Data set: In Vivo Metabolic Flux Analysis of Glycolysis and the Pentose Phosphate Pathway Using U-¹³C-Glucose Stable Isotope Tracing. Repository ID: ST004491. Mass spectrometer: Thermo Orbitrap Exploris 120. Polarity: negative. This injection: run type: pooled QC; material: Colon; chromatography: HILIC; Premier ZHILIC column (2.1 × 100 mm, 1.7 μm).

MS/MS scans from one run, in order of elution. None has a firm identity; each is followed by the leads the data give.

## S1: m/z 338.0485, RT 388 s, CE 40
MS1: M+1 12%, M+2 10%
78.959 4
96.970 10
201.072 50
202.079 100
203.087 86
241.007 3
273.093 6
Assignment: Probably not a sample metabolite as such: copper adduct ion, CuC12H21NO4S-.

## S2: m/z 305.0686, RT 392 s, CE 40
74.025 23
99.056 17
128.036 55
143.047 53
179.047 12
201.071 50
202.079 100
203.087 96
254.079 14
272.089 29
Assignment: Reads as multiply charged ion. Another ion of the same compound would help confirm this.

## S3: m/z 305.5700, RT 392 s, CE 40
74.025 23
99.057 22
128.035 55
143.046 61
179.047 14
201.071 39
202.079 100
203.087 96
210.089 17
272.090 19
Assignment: Small ions: 99.057 C4H7N2O-, 74.025 C2H4NO2-. Commonly read as 74.025 (glycinate), though other structures fit. The spectrum may be mixed.

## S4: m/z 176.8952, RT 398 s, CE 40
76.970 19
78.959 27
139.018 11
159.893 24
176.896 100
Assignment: Reads as inorganic or metal-containing ion.

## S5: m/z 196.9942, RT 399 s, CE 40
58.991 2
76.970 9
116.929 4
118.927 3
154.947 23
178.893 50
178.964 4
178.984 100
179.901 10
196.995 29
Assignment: Reads as inorganic or metal-containing ion. The spectrum may be mixed.

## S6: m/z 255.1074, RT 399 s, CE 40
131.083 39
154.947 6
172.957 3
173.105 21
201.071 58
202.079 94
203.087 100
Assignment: Small ions: 173.105 C6H13N4O2-, 131.083 C5H11N2O2-. The spectrum may be mixed.

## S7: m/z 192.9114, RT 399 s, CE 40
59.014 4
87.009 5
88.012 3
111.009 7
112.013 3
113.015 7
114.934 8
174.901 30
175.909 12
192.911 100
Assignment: Reads as inorganic or metal-containing ion.

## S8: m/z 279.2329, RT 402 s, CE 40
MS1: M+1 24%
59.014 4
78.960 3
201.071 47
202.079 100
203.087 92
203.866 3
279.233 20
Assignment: Tentative composition C18H31O2-. Much of the strong signal is not assigned to this ion.

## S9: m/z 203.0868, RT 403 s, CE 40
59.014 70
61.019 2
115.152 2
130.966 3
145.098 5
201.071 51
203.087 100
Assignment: Small ions: 145.098 C6H13N2O2-, 59.014 C2H3O2-. The spectrum may be mixed.

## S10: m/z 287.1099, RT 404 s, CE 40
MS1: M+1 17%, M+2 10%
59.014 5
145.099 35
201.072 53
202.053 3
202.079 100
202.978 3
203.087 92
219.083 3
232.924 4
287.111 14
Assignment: Small ions: 59.014 C2H3O2-.

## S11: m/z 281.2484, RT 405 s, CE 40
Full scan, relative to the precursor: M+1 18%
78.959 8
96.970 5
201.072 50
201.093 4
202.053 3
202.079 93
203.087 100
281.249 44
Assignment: Composition C18H33O2-; not identified further. Much of the strong signal is not assigned to this ion.

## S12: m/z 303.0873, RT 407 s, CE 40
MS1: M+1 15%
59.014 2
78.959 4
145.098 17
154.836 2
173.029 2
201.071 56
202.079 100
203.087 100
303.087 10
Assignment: Tentative composition C16H15O6-. Much of the strong signal is not assigned to this ion.

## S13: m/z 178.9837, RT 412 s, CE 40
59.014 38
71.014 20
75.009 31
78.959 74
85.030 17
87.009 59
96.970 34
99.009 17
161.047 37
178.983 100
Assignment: Small ions: 75.009 C2H3O3-. The spectrum may be mixed.

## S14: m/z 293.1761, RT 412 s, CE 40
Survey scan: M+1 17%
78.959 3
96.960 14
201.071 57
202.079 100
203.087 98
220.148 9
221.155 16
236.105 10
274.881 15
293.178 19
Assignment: Tentative composition C17H25O4-. Much of the strong signal is not assigned to this ion.

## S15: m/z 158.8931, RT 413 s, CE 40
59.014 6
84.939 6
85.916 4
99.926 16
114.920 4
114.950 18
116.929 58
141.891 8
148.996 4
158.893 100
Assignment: Reads as inorganic or metal-containing ion. The spectrum may be mixed.

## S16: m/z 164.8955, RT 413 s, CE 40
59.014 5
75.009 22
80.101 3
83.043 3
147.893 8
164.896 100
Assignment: Unassigned.

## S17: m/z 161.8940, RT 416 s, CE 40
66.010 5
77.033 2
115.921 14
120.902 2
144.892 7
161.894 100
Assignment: Reads as inorganic or metal-containing ion.

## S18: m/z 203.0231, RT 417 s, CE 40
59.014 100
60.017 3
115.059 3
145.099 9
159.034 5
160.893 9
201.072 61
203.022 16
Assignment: Small ions: 59.014 C2H3O2-. The spectrum may be mixed.

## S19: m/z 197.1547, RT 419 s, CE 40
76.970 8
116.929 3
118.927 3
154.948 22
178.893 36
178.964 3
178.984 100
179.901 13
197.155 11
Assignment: Tentative composition C12H21O2-. Much of the strong signal is not assigned to this ion. The spectrum may be mixed.

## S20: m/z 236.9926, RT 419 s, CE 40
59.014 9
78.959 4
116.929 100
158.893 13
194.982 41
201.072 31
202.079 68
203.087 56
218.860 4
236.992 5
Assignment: Losses from the precursor: C2H2O to 194.982. Small ions: 59.014 C2H3O2-. The spectrum may be mixed.

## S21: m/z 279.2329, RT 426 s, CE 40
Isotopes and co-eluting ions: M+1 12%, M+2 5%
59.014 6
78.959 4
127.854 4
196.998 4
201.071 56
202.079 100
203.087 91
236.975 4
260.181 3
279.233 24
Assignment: Tentative composition C18H31O2-. Much of the strong signal is not assigned to this ion.

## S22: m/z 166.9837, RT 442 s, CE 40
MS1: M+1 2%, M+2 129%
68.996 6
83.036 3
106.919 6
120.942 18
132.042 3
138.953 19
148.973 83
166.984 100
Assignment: Tentative formulas, best first: C4H7O3S2- (33% of fragment height). Losses from the precursor: H2O to 148.973, C2H4 to 138.953, C2H6O to 120.942.

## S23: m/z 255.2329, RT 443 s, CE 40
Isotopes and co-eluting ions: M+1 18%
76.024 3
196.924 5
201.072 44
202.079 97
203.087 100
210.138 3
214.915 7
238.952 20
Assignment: Likely formula C16H32O2 ([M-H]-, ion C16H31O2-). Much of the strong signal is not assigned to this ion.

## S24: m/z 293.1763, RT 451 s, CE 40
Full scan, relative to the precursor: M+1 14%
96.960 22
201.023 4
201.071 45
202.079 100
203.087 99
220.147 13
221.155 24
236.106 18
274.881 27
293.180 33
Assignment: Tentative composition C17H25O4-. Much of the strong signal is not assigned to this ion.

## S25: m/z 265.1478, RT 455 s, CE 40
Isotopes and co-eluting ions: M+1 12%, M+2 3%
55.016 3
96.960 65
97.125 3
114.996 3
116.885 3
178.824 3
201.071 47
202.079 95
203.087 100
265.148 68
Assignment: Composition C12H25O4S-; not identified further. Much of the strong signal is not assigned to this ion.

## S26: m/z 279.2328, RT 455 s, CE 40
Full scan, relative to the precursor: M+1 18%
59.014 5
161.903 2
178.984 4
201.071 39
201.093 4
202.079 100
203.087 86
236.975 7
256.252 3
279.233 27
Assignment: Tentative composition C18H31O2-. Much of the strong signal is not assigned to this ion.

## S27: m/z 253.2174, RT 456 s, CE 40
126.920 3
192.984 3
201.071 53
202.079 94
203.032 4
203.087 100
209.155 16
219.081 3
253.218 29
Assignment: Likely formula C16H30O2 ([M-H]-, ion C16H29O2-). Much of the strong signal is not assigned to this ion. The spectrum may be mixed.

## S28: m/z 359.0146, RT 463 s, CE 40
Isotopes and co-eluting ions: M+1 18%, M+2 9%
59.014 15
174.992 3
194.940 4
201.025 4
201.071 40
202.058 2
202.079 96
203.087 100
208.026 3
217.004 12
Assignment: Tentative formulas, best first: C18H12ClO4S- (71% of fragment height). Small ions: 59.014 C2H3O2-.

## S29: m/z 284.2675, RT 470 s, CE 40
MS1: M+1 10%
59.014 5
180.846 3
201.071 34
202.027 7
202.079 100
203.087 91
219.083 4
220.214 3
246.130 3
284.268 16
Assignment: Composition C18H35O2-; not identified further. What was isolated is the M+1 isotope of that ion.

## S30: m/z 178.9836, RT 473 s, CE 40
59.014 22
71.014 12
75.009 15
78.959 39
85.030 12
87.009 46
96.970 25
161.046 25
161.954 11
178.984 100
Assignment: Small ions: 75.009 C2H3O3-. The spectrum may be mixed.

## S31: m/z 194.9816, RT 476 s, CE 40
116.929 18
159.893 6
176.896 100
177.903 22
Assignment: Reads as inorganic or metal-containing ion. The spectrum may be mixed.

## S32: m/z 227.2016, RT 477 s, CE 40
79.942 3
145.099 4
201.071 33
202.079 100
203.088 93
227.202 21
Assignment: Composition C14H27O2-; not identified further. Much of the strong signal is not assigned to this ion. The spectrum may be mixed.

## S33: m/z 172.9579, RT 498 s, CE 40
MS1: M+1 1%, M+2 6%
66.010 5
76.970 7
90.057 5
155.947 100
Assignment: Reads as inorganic or metal-containing ion.

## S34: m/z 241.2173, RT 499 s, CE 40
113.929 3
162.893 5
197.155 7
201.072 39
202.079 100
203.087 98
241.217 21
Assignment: Composition C15H29O2-; not identified further. Much of the strong signal is not assigned to this ion. The spectrum may be mixed.
